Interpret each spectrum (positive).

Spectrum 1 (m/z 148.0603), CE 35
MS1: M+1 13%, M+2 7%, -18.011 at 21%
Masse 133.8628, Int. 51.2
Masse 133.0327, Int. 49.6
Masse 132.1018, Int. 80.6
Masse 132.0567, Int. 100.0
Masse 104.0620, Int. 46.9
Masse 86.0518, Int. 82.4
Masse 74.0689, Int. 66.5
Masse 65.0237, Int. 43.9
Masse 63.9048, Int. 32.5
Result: Ion formula probably C5H10NO4+. Some main peaks are unassigned, so the spectrum may be mixed. Observed at 10.2 min.

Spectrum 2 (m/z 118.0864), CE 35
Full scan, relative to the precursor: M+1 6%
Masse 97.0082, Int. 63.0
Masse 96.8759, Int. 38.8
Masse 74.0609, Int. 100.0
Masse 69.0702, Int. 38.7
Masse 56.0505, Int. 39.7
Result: Ion formula probably C5H12NO2+. Observed at 17.9 min.

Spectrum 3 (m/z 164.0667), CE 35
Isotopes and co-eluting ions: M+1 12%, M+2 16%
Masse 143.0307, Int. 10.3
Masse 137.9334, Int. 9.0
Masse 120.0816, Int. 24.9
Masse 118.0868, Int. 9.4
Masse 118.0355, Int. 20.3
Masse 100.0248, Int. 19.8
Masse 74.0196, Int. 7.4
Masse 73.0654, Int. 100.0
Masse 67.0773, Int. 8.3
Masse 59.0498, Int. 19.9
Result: Likely magnesium adduct ion: MgC6H10N3O+. This scan alone may not settle the call. Observed at 12.9 min.

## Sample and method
Organism: Mus musculus
MS platform: Thermo Q Exactive Orbitrap
Material: fetal brain
Time: embryonic day 15
Treatment: 13C-glucose infusion of dam for 3 hours
Health: normal pregnancy (euglycemic)
Genotype: wild type dam
Sample: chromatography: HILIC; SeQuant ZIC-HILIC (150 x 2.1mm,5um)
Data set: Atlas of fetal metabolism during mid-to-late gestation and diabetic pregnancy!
